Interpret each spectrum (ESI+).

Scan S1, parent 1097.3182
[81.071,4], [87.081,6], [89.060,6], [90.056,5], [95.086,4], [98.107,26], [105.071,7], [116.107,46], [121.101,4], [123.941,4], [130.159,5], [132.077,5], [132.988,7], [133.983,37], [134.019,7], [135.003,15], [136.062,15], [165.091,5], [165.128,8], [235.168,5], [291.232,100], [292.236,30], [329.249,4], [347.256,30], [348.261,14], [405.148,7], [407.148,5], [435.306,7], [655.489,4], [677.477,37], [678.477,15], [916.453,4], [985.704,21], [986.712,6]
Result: Low-mass fragments fit 165.128 C11H17O+, 116.107 C6H14NO+, 105.071 C8H9+, 89.060 C4H9O2+, 87.081 C5H11O+. It comes off at 575 s.

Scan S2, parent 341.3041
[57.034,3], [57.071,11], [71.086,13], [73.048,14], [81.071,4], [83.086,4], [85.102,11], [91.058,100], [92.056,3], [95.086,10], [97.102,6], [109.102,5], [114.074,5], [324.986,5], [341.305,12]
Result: Composition C21H41O3+; not identified further. Some main peaks are unassigned, so the spectrum may be mixed. It comes off at 574 s.

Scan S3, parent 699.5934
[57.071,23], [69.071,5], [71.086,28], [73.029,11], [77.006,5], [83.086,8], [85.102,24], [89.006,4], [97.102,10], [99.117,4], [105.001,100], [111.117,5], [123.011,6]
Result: Tentative composition C42H83O5S+. It comes off at 575 s.
Annotated peaks: 57.071 C4H9+; 69.071 C5H9+; 71.086 C5H11+; 73.029 C3H5O2+; 77.006 C2H5OS+; 83.086 C6H11+; 85.102 C6H13+; 97.102 C7H13+; 99.117 C7H15+; 105.001 C3H5O2S+; 111.117 C8H15+; 123.011 C3H7O3S+

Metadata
Species: Mus musculus
Instrument: Q Exactive Plus
Study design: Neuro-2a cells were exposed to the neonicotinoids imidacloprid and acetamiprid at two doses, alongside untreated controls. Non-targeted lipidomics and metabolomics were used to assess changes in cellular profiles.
Material: cells
Treatment: untreated control
Strain: Neuro-2a
Dose: 0
Study: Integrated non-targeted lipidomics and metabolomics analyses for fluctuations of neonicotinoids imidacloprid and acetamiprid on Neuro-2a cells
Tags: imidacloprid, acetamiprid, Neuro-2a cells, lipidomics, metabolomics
